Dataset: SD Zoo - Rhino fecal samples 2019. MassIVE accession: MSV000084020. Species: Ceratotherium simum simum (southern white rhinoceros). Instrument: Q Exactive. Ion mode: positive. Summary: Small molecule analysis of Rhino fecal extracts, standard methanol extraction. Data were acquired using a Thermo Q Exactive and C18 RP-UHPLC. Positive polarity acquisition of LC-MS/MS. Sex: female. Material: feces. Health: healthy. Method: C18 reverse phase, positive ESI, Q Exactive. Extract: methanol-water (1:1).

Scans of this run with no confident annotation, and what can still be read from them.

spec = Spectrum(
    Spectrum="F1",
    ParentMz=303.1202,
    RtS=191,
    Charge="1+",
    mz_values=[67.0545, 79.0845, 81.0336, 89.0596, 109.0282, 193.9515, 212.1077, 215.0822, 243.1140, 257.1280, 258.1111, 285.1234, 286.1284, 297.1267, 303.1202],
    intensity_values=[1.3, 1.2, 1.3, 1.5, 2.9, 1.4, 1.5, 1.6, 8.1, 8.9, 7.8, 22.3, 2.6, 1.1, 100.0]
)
Ion formula probably C15H20NaO5+. Another ion of the same compound would help confirm this.

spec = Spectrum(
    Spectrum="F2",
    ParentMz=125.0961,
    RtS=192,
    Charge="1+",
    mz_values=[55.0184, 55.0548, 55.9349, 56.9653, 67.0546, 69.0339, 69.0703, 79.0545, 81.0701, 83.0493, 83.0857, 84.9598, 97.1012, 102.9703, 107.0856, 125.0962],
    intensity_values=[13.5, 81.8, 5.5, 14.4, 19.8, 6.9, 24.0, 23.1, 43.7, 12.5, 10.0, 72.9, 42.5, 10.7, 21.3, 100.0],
    ann=["C3H3O+ (loss of C5H10)", "C4H7+ (loss of C4H6O)", "", "", "C5H7+ (loss of C3H6O)", "C4H5O+ (loss of C4H8)", "C5H9+ (loss of C3H4O)", "C6H7+ (loss of C2H6O)", "C6H9+ (loss of C2H4O)", "C5H7O+ (loss of C3H6)", "C6H11+ (loss of C2H2O)", "", "C7H13+ (loss of CO)", "", "C8H11+ (loss of H2O)", "C8H13O+ precursor"]
)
Ion C8H13O+, likely [M+H]+ of C8H12O; structure open. (p = 0.79)

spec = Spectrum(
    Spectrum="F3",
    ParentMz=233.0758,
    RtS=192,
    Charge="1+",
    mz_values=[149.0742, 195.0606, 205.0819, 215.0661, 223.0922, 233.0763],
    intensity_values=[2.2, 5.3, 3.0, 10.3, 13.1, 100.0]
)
Neutral losses: H2O to 215.0661, CO to 205.0819. No formula scored well. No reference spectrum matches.

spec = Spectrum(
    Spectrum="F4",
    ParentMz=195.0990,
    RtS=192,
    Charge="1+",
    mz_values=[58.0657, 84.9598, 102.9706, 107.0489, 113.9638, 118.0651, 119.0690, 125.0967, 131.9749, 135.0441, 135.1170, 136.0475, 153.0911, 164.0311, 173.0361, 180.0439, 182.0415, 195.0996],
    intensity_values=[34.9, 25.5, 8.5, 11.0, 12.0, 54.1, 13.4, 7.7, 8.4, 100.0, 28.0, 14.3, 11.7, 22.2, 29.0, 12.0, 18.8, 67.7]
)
By mass alone: 153.0911 C9H13O2+, 118.0651 C8H8N+. No formula scored well. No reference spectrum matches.

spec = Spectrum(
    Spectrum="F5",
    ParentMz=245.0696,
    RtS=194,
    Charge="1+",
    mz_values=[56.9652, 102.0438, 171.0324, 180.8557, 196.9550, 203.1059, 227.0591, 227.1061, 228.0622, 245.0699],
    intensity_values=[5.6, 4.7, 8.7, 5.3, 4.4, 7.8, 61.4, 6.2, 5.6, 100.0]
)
Likely metal adduct ion. (p = 0.92)

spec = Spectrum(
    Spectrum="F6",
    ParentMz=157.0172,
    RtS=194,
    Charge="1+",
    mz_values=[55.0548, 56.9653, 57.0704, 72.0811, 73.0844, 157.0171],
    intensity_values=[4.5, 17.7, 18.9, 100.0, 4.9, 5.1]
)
Likely inorganic or metal-containing ion. A better scan would help confirm this. (p = 0.78)

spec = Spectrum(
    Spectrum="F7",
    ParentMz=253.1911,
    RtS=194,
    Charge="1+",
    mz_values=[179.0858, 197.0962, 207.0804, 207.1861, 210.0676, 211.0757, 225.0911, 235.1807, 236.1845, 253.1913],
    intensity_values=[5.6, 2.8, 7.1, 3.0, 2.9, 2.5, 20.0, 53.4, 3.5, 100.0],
    ann=["", "", "", "C13H23N2+ (loss of CH2O2)", "", "", "", "C14H23N2O+ (loss of H2O)", "", "C14H25N2O2+ precursor"]
)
Ion C14H25N2O2+, likely [M+H]+ of C14H24N2O2; structure open. (p = 0.73).
Ranked candidates for C14H24N2O2 [M+H]+: 10-(1-methylimidazol-2-yl)decanoic acid, Cn1ccnc1CCCCCCCCCC(=O)O, p=0.28; other, p=0.72

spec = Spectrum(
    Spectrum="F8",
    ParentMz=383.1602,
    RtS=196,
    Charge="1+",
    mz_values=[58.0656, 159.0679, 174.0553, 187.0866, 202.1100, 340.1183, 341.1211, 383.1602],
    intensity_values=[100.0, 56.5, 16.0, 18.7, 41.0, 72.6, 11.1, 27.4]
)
Tentative formulas, best first: C21H23N2O5+ 0.84. The first would be C21H22N2O5 as [M+H]+. If C21H23N2O5+: fragments: 340.1183 C19H18NO5+, 187.0866 C11H11N2O+, 174.0553 C10H8NO2+, 58.0656 C3H8N+. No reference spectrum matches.
